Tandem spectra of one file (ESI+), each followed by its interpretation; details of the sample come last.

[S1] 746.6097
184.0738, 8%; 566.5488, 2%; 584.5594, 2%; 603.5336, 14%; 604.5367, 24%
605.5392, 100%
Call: Tentative formulas, best first: C41H85N3O6P+ (96% of fragment height). RT 414 s.

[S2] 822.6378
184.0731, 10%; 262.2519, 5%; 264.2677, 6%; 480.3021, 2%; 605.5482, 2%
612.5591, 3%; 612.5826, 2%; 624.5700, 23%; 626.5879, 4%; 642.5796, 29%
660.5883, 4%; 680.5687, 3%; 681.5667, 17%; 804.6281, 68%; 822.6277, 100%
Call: Ion formula C48H88NO9+; adduct and structure open. Likely class: Sphingolipids. RT 420 s.
Peaks:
681.5667: C41H77O7+
626.5879: C42H76NO2+
264.2677: C18H34N+
262.2519: C18H32N+
184.0731: C9H12O4+•

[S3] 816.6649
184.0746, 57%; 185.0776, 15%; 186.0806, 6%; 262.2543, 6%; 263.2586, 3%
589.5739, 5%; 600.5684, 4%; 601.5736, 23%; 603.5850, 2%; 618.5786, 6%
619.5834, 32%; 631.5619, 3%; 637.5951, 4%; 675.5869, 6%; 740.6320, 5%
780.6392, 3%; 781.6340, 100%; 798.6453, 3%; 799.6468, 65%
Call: Losses from the precursor: NH3 to 799.6468, H2O + NH3 to 781.6340. RT 445 s.

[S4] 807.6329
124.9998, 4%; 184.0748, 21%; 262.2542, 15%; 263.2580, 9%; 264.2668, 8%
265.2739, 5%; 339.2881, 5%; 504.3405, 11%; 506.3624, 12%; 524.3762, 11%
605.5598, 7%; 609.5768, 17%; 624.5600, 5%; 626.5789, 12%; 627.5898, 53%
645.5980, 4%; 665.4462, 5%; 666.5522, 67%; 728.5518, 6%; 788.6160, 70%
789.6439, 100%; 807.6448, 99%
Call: Ion formula C45H89N2NaO6P+; adduct and structure open. Likely class: Sphingolipids. This scan alone may not settle the call. RT 433 s.
Peaks:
807.6448: C45H89N2NaO6P+ (precursor)
504.3405: C24H52NNaO6P+
264.2668: C16H35NNa+
262.2542: C18H32N+

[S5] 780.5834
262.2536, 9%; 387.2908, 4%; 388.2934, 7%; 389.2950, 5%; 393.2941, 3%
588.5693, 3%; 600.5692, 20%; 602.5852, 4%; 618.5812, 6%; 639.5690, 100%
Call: Losses from the precursor: C2H8NO4P to 639.5690. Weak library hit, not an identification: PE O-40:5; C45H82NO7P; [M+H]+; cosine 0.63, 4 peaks. RT 445 s.

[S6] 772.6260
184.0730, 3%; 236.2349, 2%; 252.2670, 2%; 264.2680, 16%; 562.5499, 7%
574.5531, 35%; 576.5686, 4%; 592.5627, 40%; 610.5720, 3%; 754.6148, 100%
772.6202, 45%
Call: Ion formula C44H86NO9+; adduct and structure open. RT 438 s.

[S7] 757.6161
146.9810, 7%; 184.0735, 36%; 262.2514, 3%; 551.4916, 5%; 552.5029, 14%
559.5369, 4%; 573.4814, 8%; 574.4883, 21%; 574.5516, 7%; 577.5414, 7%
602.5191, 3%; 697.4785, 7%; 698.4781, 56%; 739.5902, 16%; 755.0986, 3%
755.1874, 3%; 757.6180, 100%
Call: Ion formula C43H86N2O6P+; adduct and structure open. RT 389 s.

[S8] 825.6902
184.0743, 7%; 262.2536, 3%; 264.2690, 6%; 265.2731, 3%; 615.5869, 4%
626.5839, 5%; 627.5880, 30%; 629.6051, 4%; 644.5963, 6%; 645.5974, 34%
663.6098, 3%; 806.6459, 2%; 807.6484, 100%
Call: Ion formula probably C48H93N2O8+. This ion alone may not settle the call. RT 446 s.

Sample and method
Sample origin: Mus musculus
Run details: material: Sciatic Nerve; health: control; method: positive ion mode; genotype: db/m control
Study: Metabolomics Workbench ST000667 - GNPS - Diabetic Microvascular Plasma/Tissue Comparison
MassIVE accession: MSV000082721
